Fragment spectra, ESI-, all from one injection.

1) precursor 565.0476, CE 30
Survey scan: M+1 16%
m/z 78.9574 (I=42), m/z 92.9267 (I=6), m/z 96.9683 (I=20) "H2O4P-", m/z 134.0467 (I=7), m/z 210.9990 (I=10) "C5H8O7P-", m/z 241.0132 (I=14) "C5H11N2O5P2-", m/z 272.9579 (I=9), m/z 280.0211 (I=7) "C8H11NO8P-", m/z 320.9804 (I=9), m/z 323.0300 (I=100) "C14H12O7P-", m/z 384.9857 (I=16), m/z 448.0070 (I=19), m/z 529.9498 (I=6), m/z 545.9453 (I=7)
Call: Likely Uridine diphosphate glucose, O=c1nc(O)ccn1C1OC(COP(=O)(O)OP(=O)(O)OC2OC(CO)C(O)C(O)C2O)C(O)C1O or a close isomer (C15H24N2O17P2, [M-H]-). Retention time: 87 s.
Ranked candidates for C15H24N2O17P2 [M-H]-: Uridine diphosphate glucose, O=c1nc(O)ccn1C1OC(COP(=O)(O)OP(=O)(O)OC2OC(CO)C(O)C(O)C2O)C(O)C1O (0.86); something else (0.14)

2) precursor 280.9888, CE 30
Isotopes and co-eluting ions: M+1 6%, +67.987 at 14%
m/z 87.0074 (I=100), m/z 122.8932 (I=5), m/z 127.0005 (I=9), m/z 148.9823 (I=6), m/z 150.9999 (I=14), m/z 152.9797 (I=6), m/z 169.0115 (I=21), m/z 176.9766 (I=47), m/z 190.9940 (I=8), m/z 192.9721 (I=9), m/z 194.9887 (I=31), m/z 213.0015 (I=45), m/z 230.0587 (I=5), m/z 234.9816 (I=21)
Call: Neutral losses: CH2O2 to 234.9816. No formula scored well. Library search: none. Retention time: 106 s.

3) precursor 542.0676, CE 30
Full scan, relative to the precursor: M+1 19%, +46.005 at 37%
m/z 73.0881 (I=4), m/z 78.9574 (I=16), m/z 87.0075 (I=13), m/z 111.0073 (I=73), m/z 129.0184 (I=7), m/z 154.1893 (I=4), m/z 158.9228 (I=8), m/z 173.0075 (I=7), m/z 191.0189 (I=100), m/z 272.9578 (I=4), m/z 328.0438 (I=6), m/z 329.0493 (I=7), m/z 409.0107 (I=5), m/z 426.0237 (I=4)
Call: No formula scored well. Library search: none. Retention time: 107 s.

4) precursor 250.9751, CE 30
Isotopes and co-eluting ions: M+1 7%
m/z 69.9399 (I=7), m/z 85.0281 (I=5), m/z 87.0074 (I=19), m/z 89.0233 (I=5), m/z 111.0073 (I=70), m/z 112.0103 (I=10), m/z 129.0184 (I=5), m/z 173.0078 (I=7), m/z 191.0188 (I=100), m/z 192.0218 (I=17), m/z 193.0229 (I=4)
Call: No formula scored well. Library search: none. Retention time: 106 s.

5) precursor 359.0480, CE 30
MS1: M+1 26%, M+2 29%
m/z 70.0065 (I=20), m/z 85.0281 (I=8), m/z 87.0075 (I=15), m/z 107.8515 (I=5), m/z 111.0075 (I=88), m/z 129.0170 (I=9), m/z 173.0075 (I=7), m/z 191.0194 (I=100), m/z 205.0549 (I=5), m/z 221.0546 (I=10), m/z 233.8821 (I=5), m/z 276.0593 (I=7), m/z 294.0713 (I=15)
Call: Candidate ion formulas, none certain: C11H11N4O10-, score 0.30. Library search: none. Retention time: 106 s.

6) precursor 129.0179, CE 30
m/z 66.1031 (I=26), m/z 85.0281 (I=100) "C4H5O2-", m/z 94.2717 (I=26), m/z 101.0228 (I=43) "C4H5O3-", m/z 109.3088 (I=28), m/z 109.6424 (I=25), m/z 129.0184 (I=52) "C5H5O4- (precursor)"
Call: C5H5O4-; most likely C5H6O4 as [M-H]-. No structure assigned. Retention time: 105 s.

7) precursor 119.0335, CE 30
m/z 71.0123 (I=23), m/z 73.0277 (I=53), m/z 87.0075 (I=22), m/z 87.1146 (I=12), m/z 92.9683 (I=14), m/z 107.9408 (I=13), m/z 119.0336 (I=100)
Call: Neutral losses: CH4O to 87.0075, CH2O2 to 73.0277. No formula scored well. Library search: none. Retention time: 102 s.

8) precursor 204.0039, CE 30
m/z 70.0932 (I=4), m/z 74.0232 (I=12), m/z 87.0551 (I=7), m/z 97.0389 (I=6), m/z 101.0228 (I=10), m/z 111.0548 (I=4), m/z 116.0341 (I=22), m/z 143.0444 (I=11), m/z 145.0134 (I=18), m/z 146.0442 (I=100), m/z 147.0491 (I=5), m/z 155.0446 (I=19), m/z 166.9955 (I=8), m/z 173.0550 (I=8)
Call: No formula scored well. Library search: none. Retention time: 91 s.

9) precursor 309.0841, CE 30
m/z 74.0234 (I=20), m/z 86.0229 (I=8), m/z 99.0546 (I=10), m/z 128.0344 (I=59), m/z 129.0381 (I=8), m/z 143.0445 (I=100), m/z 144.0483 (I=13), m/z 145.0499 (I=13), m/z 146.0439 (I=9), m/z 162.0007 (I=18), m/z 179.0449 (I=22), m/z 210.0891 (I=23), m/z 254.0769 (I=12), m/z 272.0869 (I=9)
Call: Candidate ion formulas, none certain: C12H13N4O6-, score 0.49. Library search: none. Retention time: 101 s.

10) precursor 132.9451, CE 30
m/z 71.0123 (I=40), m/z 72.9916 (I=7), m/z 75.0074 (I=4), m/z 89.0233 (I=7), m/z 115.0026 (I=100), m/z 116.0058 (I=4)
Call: No formula scored well. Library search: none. Retention time: 90 s.

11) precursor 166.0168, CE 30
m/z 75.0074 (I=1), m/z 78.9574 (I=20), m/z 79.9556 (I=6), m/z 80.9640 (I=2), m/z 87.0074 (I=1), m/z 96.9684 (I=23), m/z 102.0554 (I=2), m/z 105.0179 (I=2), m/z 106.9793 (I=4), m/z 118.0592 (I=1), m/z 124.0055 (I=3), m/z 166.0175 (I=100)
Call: Likely inorganic or metal-containing ion. Retention time: 86 s.

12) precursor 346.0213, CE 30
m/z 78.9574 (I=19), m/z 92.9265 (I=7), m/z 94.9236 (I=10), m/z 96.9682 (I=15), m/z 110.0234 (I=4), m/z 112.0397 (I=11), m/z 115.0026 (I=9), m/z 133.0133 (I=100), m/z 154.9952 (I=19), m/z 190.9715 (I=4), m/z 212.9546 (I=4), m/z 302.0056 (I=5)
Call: No formula scored well. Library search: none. Retention time: 88 s.

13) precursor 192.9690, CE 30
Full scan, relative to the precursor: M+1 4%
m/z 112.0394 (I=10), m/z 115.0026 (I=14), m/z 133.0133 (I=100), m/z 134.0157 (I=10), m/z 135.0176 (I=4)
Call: No formula scored well. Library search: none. Retention time: 89 s.

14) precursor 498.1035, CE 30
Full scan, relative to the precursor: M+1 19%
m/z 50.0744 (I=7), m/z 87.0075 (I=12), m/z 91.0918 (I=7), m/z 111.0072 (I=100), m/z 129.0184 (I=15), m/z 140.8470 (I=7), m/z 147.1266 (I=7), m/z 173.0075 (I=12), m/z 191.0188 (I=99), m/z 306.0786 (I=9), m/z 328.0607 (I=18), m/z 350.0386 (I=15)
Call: No formula scored well. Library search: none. Retention time: 106 s.

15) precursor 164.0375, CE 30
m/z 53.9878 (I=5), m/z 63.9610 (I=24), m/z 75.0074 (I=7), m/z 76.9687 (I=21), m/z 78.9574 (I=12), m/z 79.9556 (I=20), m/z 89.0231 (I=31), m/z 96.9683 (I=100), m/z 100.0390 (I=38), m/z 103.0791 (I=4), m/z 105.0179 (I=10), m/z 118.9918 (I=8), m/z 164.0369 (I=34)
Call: No formula scored well. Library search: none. Retention time: 105 s.

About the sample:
Species: Homo sapiens
Mass spectrometer: Agilent 6545 QTOF
Preparation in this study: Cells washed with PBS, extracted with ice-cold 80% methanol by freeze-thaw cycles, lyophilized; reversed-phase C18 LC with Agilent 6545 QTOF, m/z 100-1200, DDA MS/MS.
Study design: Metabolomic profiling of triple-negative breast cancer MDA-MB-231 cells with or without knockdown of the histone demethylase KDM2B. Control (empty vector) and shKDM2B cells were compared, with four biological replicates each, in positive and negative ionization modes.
This injection: strain: MDA-MB-231; genotype: KDM2B knockdown (shKDM2B); extract: 80% methanol; material: breast cancer cells
Dataset: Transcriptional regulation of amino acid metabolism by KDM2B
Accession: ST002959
